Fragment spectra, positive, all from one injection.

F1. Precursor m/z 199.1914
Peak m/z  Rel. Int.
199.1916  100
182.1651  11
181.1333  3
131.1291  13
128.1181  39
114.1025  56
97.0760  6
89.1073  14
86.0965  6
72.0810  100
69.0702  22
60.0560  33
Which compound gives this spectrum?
Tentatively 1-(4-aminobutyl)-2-(3-methylbut-2-enyl)guanidine, CC(C)=CCNC(=N)NCCCCN (C10H22N4, [M+H]+). Observed at 0.4 min.
Fragment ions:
- 69.0702 C5H9+ (loss of C5H14N4)
- 72.0810 C4H10N+ (loss of C6H13N3)
- 86.0965 C5H12N+ (loss of C5H11N3)
- 89.1073 C4H13N2+ (loss of C6H10N2)
- 97.0760 C5H9N2+ (loss of C5H14N2)
- 114.1025 C5H12N3+ (loss of C5H11N)
- 128.1181 C6H14N3+ (loss of C4H9N)
- 131.1291 C5H15N4+ (loss of C5H8)
- 182.1651 C10H20N3+ (loss of NH3)
- 199.1916 C10H23N4+ (precursor)
Chance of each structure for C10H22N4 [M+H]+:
- 1-(4-aminobutyl)-2-(3-methylbut-2-enyl)guanidine, CC(C)=CCNC(=N)NCCCCN, p=54%
- C=CC(C)(C)NC(=N)NCCCCN (in silico), p=4%
- other, p=42%

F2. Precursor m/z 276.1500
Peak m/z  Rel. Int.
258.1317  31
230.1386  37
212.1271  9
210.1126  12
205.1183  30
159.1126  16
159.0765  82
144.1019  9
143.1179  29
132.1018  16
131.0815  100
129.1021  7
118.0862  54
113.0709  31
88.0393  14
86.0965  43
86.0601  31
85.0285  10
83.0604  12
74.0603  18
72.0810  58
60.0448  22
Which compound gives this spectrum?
By mass alone: 159.1126 C7H15N2O2+, 143.1179 C7H15N2O+, 131.0815 C5H11N2O2+, 129.1021 C6H13N2O+, 113.0709 C5H9N2O+, 86.0965 C5H12N+, 83.0604 C4H7N2+, 74.0603 C3H8NO+, 72.0810 C4H10N+, 60.0448 C2H6NO+. Formula: undetermined. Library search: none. Observed at 0.4 min.

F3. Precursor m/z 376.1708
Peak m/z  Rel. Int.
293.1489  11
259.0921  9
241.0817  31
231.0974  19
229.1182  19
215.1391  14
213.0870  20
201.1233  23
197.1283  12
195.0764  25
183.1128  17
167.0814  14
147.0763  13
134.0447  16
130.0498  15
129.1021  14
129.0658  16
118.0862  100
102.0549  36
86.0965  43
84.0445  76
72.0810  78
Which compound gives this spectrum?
[M+H]+ of C15H25N3O8; a weak lead is Glu-Glu-Val, CC(C)C(NC(=O)C(CCC(=O)O)NC(=O)C(N)CCC(=O)O)C(=O)O or something close to it. Observed at 0.5 min.
Fragment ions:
- 72.0810 C4H10N+
- 84.0445 C4H6NO+
- 86.0965 C5H12N+
- 102.0549 C4H8NO2+
- 118.0862 C5H12NO2+
- 129.0658 C5H9N2O2+
- 129.1021 C6H13N2O+
- 130.0498 C5H8NO3+
- 134.0447 C4H8NO4+
- 147.0763 C5H11N2O3+
- 167.0814 C8H11N2O2+
- 183.1128 C9H15N2O2+ (loss of C6H11NO6)
- 195.0764 C9H11N2O3+ (loss of C6H15NO5)
- 197.1283 C10H17N2O2+ (loss of C5H9NO6)
- 201.1233 C9H17N2O3+ (loss of C6H9NO5)
- 213.0870 C9H13N2O4+ (loss of C6H13NO4)
- 215.1391 C10H19N2O3+ (loss of C5H7NO5)
- 229.1182 C10H17N2O4+ (loss of C5H9NO4)
- 231.0974 C9H15N2O5+ (loss of C6H11NO3)
- 241.0817 C10H13N2O5+ (loss of C5H13NO3)
- 259.0921 C10H15N2O6+ (loss of C5H11NO2)
Chance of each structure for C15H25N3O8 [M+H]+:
- Glu-Glu-Val, CC(C)C(NC(=O)C(CCC(=O)O)NC(=O)C(N)CCC(=O)O)C(=O)O, p=56%
- other, p=44%

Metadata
Organism: Homo sapiens
Acquired on: Q Exactive
Preparation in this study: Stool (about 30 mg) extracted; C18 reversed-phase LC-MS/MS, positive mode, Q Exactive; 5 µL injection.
This injection: clinical group: inflammatory bowel disease; material: feces; method: C18 reversed-phase, positive mode, Q Exactive
Project: SEED - Hyperbaric
Keywords: stool
